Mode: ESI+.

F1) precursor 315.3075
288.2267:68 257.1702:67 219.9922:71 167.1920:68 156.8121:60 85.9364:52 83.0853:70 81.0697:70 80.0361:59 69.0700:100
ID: Composition C19H40NO2+; not identified further. The selected precursor is its M+1 isotope peak. tR 35.1 min.

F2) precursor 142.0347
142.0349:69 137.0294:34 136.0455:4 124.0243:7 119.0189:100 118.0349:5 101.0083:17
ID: Likely magnesium adduct ion: MgC4H8NO3+. tR 35.1 min.

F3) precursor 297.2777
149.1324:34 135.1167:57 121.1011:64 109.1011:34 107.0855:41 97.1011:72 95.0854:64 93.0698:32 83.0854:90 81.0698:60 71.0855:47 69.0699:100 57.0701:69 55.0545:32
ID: Tentatively the lipid FA 18:1 methyl ester (C19H36O2, [M+H]+). tR 35.1 min.
Peak assignments: m/z 149.1324 C11H17+; m/z 135.1167 C10H15+; m/z 121.1011 C9H13+; m/z 109.1011 C8H13+; m/z 107.0855 C8H11+; m/z 97.1011 C7H13+; m/z 95.0854 C7H11+; m/z 93.0698 C7H9+; m/z 83.0854 C6H11+; m/z 81.0698 C6H9+; m/z 71.0855 C5H11+; m/z 69.0699 C5H9+; m/z 57.0701 C4H9+; m/z 55.0545 C4H7+

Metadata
Source: Mus musculus
Acquired on: Thermo Exactive Plus Orbitrap
Method: HILIC, positive mode
Genotype: wild type
Material: bone marrow-derived macrophages
Treatment: cystine starvation plus LPS
Time: 9 h
Sample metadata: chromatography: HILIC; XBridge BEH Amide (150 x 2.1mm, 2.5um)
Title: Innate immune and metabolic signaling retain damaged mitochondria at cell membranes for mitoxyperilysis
